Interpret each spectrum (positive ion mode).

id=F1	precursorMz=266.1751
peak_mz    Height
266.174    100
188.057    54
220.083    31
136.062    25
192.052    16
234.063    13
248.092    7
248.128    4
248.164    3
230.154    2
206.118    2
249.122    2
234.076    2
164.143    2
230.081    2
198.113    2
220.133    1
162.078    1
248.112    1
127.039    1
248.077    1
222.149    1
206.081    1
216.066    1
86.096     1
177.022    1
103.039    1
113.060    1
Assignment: Best ion formula, uncertain: C15H24NO3+. This scan alone may not settle the call. It comes off at 421 s.

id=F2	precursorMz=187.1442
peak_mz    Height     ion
86.097     100        C5H12N+ (loss of C4H7NO2)
161.129    73         C7H17N2O2+ (loss of C2H2)
144.102    61         C7H14NO2+ (loss of C2H5N)
109.101    49         C8H13+ (loss of CH6N2O2)
187.144    32         precursor
127.039    30
84.081     29         C5H10N+ (loss of C4H9NO2)
129.102    26         C6H13N2O+ (loss of C3H6O)
72.081     19         C4H10N+ (loss of C5H9NO2)
127.075    19         C7H11O2+ (loss of C2H8N2)
99.044     19         C5H7O2+ (loss of C4H12N2)
173.117    19
67.054     17         C5H7+ (loss of C4H12N2O2)
109.065    16         C7H9O+ (loss of C2H10N2O)
81.070     15         C6H9+ (loss of C3H10N2O2)
169.050    13
123.117    12
169.086    11
141.055    10
95.086     9          C7H11+ (loss of C2H8N2O2)
155.034    9
71.049     9          C4H7O+ (loss of C5H12N2O)
113.060    9          C6H9O2+ (loss of C3H10N2)
111.044    9
137.023    8
101.060    8          C5H9O2+ (loss of C4H10N2)
95.049     8          C6H7O+ (loss of C3H12N2O)
81.034     8          C5H5O+ (loss of C4H14N2O)
Assignment: Ion C9H19N2O2+, likely [M+H]+ of C9H18N2O2; structure open. It comes off at 422 s.

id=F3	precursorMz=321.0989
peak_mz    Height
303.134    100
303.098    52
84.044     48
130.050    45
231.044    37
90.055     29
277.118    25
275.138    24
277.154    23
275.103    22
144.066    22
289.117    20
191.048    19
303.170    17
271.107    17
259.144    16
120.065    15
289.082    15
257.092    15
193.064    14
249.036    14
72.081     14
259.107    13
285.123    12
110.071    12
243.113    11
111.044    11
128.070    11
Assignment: Losses from the precursor: HCl to 285.123. Low-mass fragments fit 130.050 C5H8NO3+, 128.070 C6H10NO2+, 120.065 C4H10NO3+, 111.044 C6H7O2+, 110.071 C5H8N3+, 90.055 C3H8NO2+, 84.044 C4H6NO+, 72.081 C4H10N+. No confident formula. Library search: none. It comes off at 422 s.

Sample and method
Source given for the study: environmental samples
This injection: extract: PPL solid-phase extraction; material: algae extract 45% in marine DOM; method: laboratory 24
Project: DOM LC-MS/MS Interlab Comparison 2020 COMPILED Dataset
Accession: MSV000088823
